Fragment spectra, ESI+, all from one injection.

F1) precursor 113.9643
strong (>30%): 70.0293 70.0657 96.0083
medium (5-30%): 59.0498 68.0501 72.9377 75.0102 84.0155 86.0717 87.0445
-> Unassigned. Eluted at 1.8 min.

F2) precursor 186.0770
strong (>30%): 55.9351 70.0657 [C4H8N+ (loss of C4H4O4)] 72.0814 [C4H10N+ (loss of C4H2O4)] 84.0449 [C4H6NO+ (loss of C4H6O3)] 84.0813 [C5H10N+ (loss of C3H2O4)] 84.9601 85.0289 [C4H5O2+ (loss of C4H7NO2)] 86.0969 [C5H12N+ (loss of C3O4)] 126.0550 [C6H8NO2+ (loss of C2H4O2)] 146.0601
-> Likely formula C8H11NO4 ([M+H]+, ion C8H12NO4+). (p = 0.72). Eluted at 2.0 min.

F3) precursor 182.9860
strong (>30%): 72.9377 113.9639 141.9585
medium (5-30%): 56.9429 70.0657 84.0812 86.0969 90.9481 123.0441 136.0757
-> Reads as iron adduct ion (FeC5H7N2O2+). (p = 0.93). Eluted at 2.0 min.

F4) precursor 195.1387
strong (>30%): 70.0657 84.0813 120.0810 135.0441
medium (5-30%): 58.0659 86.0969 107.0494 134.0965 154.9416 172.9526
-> By mass alone: 120.0810 C8H10N+, 107.0494 C7H7O+, 86.0969 C5H12N+, 58.0659 C3H8N+. Commonly read as 120.0810 (phenylalanine immonium), though other structures fit. Eluted at 1.9 min.

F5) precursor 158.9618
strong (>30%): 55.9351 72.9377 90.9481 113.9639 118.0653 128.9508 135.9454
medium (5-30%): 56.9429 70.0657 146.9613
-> Reads as inorganic or metal-containing ion. (p = 0.80). Eluted at 1.9 min.

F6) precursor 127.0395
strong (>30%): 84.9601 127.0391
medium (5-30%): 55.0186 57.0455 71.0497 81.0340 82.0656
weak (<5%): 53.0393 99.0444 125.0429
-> Mass differences fit CO to 99.0444, CH2O2 to 81.0340, C2H2O3 to 53.0393. By mass alone: 99.0444 C5H7O2+, 81.0340 C5H5O+, 71.0497 C4H7O+, 57.0455 C2H5N2+, 55.0186 C3H3O+, 53.0393 C4H5+. Eluted at 1.6 min.

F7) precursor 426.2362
strong (>30%): 70.0657 [C4H8N+] 84.0812 [C5H10N+] 110.0714 [C5H8N3+]
medium (5-30%): 72.0813 [C4H10N+] 84.0448 [C4H6NO+] 86.0968 [C5H12N+] 120.0808 [C8H10N+] 127.0865 [C6H11N2O+] 129.1021 [C6H13N2O+] 155.0815 [C7H11N2O2+]
-> Ion formula probably C19H32N5O6+. (p = 0.67). Eluted at 1.7 min.
Candidates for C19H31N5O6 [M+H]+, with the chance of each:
- 0.19 CC(C)C(NC(=O)C1CCCN1C(=O)C1CCCN1C(=O)CN)C(=O)NCC(=O)O (in silico)
- 0.81 something else

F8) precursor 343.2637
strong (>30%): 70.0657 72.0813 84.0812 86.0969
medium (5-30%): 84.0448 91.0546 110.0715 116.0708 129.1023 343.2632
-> By mass alone: 116.0708 C5H10NO2+, 110.0715 C5H8N3+, 91.0546 C7H7+, 86.0969 C5H12N+, 84.0812 C5H10N+, 84.0448 C4H6NO+, 72.0813 C4H10N+, 70.0657 C4H8N+. Commonly read as 110.0715 (histidine immonium), 86.0969 (leucine or isoleucine immonium), 84.0812 (lysine or pipecolate immonium), though other structures fit. Eluted at 1.9 min.

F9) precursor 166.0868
strong (>30%): 84.9601 120.0809 [C8H10N+ (loss of CH2O2)]
medium (5-30%): 103.0545 [C8H7+ (loss of CH5NO2)] 121.0842
weak (<5%): 93.0703 102.9705 107.0493 124.0506 131.0491 166.0860 [C9H12NO2+ (precursor)]
-> [M+H]+ of C9H11NO2; best candidate, uncertain: Phenylalanine, NC(Cc1ccccc1)C(=O)O. (p = 0.56). Eluted at 1.9 min.
Candidates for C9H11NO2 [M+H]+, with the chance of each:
- 0.56 Phenylalanine, NC(Cc1ccccc1)C(=O)O
- 0.44 something else

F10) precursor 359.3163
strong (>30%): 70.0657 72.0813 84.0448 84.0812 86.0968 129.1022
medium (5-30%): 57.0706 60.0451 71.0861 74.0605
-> By mass alone: 86.0968 C5H12N+, 84.0812 C5H10N+, 84.0448 C4H6NO+, 74.0605 C3H8NO+, 72.0813 C4H10N+, 71.0861 C5H11+, 70.0657 C4H8N+, 60.0451 C2H6NO+, 57.0706 C4H9+. Commonly read as 86.0968 (leucine or isoleucine immonium), 84.0812 (lysine or pipecolate immonium), 84.0448 (glutamate or glutamine fragment), though other structures fit. Tentative formulas, best first: C22H39N4+, score 0.46. Eluted at 1.7 min.

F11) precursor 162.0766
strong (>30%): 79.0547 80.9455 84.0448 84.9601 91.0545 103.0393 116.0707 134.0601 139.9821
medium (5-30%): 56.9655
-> [M+H]+ of C6H11NO4; best candidate, uncertain: Glutamic acid gamma methyl ester, COC(=O)CCC(N)C(=O)O. Eluted at 1.9 min.

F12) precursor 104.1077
strong (>30%): 104.1073 [C5H14NO+ (precursor)]
medium (5-30%): 58.0658 [C3H8N+ (loss of C2H6O)] 60.0451 [C2H6NO+ (loss of C3H8)] 60.0815 [C3H10N+ (loss of C2H4O)] 85.0289 87.0445
weak (<5%): 56.0502 [C3H6N+ (loss of C2H8O)] 56.9655 86.0605 102.0917
-> Ion formula probably C5H14NO+. (p = 0.83). Eluted at 1.9 min.

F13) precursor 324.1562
strong (>30%): 60.0451 [C2H6NO+] 120.0809 [C8H10N+] 131.0815 [C5H11N2O2+ (loss of C10H11NO3)] 159.0763 [C6H11N2O3+ (loss of C9H11NO2)] 166.0862 [C9H12NO2+ (loss of C6H10N2O3)]
medium (5-30%): 70.0657 [C4H8N+] 83.0608 [C4H7N2+] 84.0812 [C5H10N+] 86.0968 [C5H12N+] 253.1179 [C12H17N2O4+ (loss of C3H5NO)]
-> [M+H]+ of C15H21N3O5; probably Ala-Ser-Phe, CC(N)C(=O)NC(CO)C(=O)NC(Cc1ccccc1)C(=O)O or a near isomer. Class: Polypeptides. (p = 0.77). Eluted at 1.9 min.
Candidates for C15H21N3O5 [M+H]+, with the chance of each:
- 0.77 Ala-Ser-Phe, CC(N)C(=O)NC(CO)C(=O)NC(Cc1ccccc1)C(=O)O
- 0.23 something else

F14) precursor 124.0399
strong (>30%): 124.0394 [C6H6NO2+ (precursor)]
medium (5-30%): 80.0500 [C5H6N+ (loss of CO2)] 84.9601 96.0448 [C5H6NO+ (loss of CO)]
weak (<5%): 53.0392 [C4H5+ (loss of C2HNO2)] 78.0343 [C5H4N+ (loss of CH2O2)] 81.0532 81.0704 95.0494 106.0291 [C6H4NO+ (loss of H2O)]
-> [M+H]+ of C6H5NO2; probably nicotinic acid, O=C(O)c1cccnc1 or a near isomer. Class: Pyridines and derivatives. (p = 0.72). Eluted at 1.9 min.
Candidates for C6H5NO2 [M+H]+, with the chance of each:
- 0.46 nicotinic acid, O=C(O)c1cccnc1
- 0.54 something else

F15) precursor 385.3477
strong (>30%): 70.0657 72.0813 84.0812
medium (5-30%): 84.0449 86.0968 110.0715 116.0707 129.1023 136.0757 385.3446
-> By mass alone: 116.0707 C5H10NO2+, 110.0715 C5H8N3+, 86.0968 C5H12N+, 84.0812 C5H10N+, 84.0449 C4H6NO+, 72.0813 C4H10N+, 70.0657 C4H8N+. Commonly read as 110.0715 (histidine immonium), 86.0968 (leucine or isoleucine immonium), 84.0812 (lysine or pipecolate immonium), though other structures fit. Eluted at 1.9 min.

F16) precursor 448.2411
strong (>30%): 70.0657 [C4H8N+] 72.0813 [C4H10N+] 84.0449 [C4H6NO+] 84.0812 [C5H10N+] 86.0968 [C5H12N+] 129.1023 [C6H13N2O+]
medium (5-30%): 60.0451 [C2H6NO+] 102.0552 [C4H8NO2+] 110.0716 [C5H8N3+] 159.1126 [C7H15N2O2+]
-> Ion formula probably C18H34N5O8+. (p = 0.55). Eluted at 1.7 min.

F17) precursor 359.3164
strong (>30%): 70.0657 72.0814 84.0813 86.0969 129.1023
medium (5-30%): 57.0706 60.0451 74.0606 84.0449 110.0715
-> By mass alone: 110.0715 C5H8N3+, 86.0969 C5H12N+, 84.0813 C5H10N+, 84.0449 C4H6NO+, 74.0606 C3H8NO+, 72.0814 C4H10N+, 70.0657 C4H8N+, 60.0451 C2H6NO+, 57.0706 C4H9+. Commonly read as 86.0969 (leucine or isoleucine immonium), 84.0813 (lysine or pipecolate immonium), 84.0449 (glutamate or glutamine fragment), though other structures fit. Eluted at 1.9 min.

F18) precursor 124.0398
strong (>30%): 124.0393 [C6H6NO2+ (precursor)]
medium (5-30%): 80.0500 [C5H6N+ (loss of CO2)] 84.9601 96.0447 [C5H6NO+ (loss of CO)]
weak (<5%): 53.0392 [C4H5+ (loss of C2HNO2)] 78.0343 [C5H4N+ (loss of CH2O2)] 81.0532 81.0703 95.0495 106.0290 [C6H4NO+ (loss of H2O)]
-> [M+H]+ of C6H5NO2; probably nicotinic acid, O=C(O)c1cccnc1 or a near isomer. Class: Pyridines and derivatives. (p = 0.72). Eluted at 1.7 min.
Candidates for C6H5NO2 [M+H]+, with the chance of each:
- 0.46 nicotinic acid, O=C(O)c1cccnc1
- 0.54 something else

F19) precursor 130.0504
strong (>30%): 84.0448 [C4H6NO+ (loss of CH2O2)] 86.0968
medium (5-30%): 82.0656 84.0812 90.0553 130.0499 [C5H8NO3+ (precursor)]
weak (<5%): 56.0502 [C3H6N+ (loss of C2H2O3)] 69.0704 85.0480 128.0706
-> [M+H]+ of C5H7NO3; probably Pyroglutamic acid, O=C1CCC(C(=O)O)N1 or a near isomer. Class: Carboxylic acids and derivatives. (p = 0.77). Eluted at 1.6 min.
Candidates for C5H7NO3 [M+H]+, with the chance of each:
- 0.39 Pyroglutamic acid, O=C1CCC(C(=O)O)N1
- 0.03 4-hydroxy-2,3-dihydro-1H-pyrrole-2-carboxylic acid, O=C(O)C1CC(O)=CN1
- 0.58 something else

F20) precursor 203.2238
strong (>30%): 60.0451 84.0813 [C5H10N+ (loss of C5H17N3)] 86.0969 [C5H12N+ (loss of C5H15N3)] 112.1123 129.1387 [C7H17N2+ (loss of C3H10N2)]
medium (5-30%): 58.0658 [C3H8N+ (loss of C7H19N3)] 72.0814 [C4H10N+ (loss of C6H17N3)] 85.0290 132.1020 203.2229 [C10H27N4+ (precursor)]
-> [M+H]+ of C10H26N4; best candidate, uncertain: Spermine, NCCCNCCCCNCCCN. Class: Organonitrogen compounds. (p = 0.59). Eluted at 1.9 min.
Candidates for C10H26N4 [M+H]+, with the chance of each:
- 0.59 Spermine, NCCCNCCCCNCCCN
- 0.41 something else

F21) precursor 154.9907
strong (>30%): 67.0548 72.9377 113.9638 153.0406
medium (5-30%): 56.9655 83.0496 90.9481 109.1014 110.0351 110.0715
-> Reads as iron adduct ion (FeC4H7N2O+). (p = 0.94). Eluted at 1.9 min.

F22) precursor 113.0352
strong (>30%): 70.0293 [C3H4NO+ (loss of HNCO)] 113.0347 [C4H5N2O2+ (precursor)]
medium (5-30%): 68.0501 72.9377 84.0154 86.0717 96.0083 [C4H2NO2+ (loss of NH3)]
weak (<5%): 70.0657 75.0102 87.0445
-> [M+H]+ of C4H4N2O2; a weak lead is Uracil, O=c1cc[nH]c(=O)[nH]1 or something close to it. Class: Diazines. (p = 0.64). Eluted at 1.8 min.
Candidates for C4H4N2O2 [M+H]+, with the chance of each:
- 0.40 Uracil, O=c1cc[nH]c(=O)[nH]1
- 0.60 something else

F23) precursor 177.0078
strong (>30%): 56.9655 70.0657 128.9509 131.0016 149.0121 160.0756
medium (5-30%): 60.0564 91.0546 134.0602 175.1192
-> Reads as iron adduct ion (FeC2H9N4O2+). This scan alone may not settle the call. (p = 0.92). Eluted at 1.9 min.

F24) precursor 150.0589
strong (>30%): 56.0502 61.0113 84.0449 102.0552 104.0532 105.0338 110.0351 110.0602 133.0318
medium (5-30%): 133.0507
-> [M+H]+ of C5H11NO2S; best candidate, uncertain: Methionine, CSCCC(N)C(=O)O. Eluted at 1.9 min.

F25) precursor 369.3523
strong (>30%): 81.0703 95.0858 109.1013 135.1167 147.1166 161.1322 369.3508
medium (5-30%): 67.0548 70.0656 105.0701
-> By mass alone: 161.1322 C12H17+, 147.1166 C11H15+, 135.1167 C10H15+, 109.1013 C8H13+, 105.0701 C8H9+, 95.0858 C7H11+, 81.0703 C6H9+, 70.0656 C4H8N+, 67.0548 C5H7+. Commonly read as 70.0656 (proline immonium), though other structures fit. Eluted at 1.6 min.

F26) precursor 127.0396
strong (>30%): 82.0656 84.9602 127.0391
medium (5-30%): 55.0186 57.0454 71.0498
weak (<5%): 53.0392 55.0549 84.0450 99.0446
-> Mass differences fit CO to 99.0446, C2H2O3 to 53.0392. By mass alone: 99.0446 C5H7O2+, 71.0498 C4H7O+, 57.0454 C2H5N2+, 55.0549 C4H7+, 55.0186 C3H3O+, 53.0392 C4H5+. Eluted at 2.0 min.

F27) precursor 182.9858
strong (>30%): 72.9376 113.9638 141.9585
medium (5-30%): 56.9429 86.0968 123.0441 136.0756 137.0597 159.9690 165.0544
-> Reads as inorganic or metal-containing ion. (p = 0.80). Eluted at 1.6 min.

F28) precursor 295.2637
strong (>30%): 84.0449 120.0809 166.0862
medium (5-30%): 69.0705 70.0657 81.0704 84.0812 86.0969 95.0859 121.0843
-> By mass alone: 95.0859 C7H11+, 86.0969 C5H12N+, 84.0812 C5H10N+, 84.0449 C4H6NO+, 81.0704 C6H9+, 70.0657 C4H8N+, 69.0705 C5H9+. Commonly read as 86.0969 (leucine or isoleucine immonium), 84.0449 (glutamate or glutamine fragment), though other structures fit. Eluted at 1.9 min.

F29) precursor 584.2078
strong (>30%): 70.0657 [C4H8N+] 84.0813 [C5H10N+] 147.0586 [C5H11N2OS+] 231.0429 325.0992
medium (5-30%): 84.0449 [C4H6NO+] 118.0324 [C4H8NOS+] 149.0745 [C5H13N2OS+] 177.0328 [C5H9N2O3S+] 454.1428 [C15H28N5O7S2+ (loss of C6H10O3)]
-> Ion formula probably C21H38N5O10S2+. (p = 0.59). Eluted at 2.0 min.
Candidates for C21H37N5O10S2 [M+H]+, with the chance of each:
- 0.16 CC(C)(CO)C(O)C(=O)NCCC(=O)NCCSSCC(NC(=O)CCC(N)C(=O)O)C(=O)NCC(=O)O (in silico)
- 0.84 something else

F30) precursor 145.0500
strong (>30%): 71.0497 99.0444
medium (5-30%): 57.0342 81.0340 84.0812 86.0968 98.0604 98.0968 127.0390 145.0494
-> Mass differences fit H2O to 127.0390, CH2O2 to 99.0444, C2H2O3 to 71.0497. By mass alone: 99.0444 C5H7O2+, 81.0340 C5H5O+, 71.0497 C4H7O+, 57.0342 C3H5O+. Eluted at 1.9 min.

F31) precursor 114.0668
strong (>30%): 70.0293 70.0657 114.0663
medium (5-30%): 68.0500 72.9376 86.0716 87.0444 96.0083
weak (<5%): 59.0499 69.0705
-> Ion formula probably C4H8N3O+. Eluted at 1.8 min.

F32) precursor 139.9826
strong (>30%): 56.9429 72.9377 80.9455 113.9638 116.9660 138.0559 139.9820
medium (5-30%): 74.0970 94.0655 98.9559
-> Reads as inorganic or metal-containing ion. This scan alone may not settle the call. (p = 0.78). Eluted at 1.8 min.

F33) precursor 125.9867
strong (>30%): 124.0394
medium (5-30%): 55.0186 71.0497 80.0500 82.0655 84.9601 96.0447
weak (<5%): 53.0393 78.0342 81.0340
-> No confident match or formula. Eluted at 1.6 min.

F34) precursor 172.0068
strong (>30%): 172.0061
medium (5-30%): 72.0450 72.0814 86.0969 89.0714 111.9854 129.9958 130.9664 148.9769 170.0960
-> Mass differences fit C2H2O to 129.9958, C2H4O2 to 111.9854. Eluted at 1.9 min.

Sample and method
Organism or sample type: Mus musculus
MS platform: Q Exactive Plus
Study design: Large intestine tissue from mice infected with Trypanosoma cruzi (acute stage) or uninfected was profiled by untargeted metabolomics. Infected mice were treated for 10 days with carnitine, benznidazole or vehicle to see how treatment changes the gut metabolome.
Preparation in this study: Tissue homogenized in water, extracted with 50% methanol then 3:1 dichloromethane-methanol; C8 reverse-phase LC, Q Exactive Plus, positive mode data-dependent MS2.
This injection: intestine segment position: A; material: large intestine tissue; treatment: none (uninfected); time: 10 days of treatment; health: uninfected
Dataset: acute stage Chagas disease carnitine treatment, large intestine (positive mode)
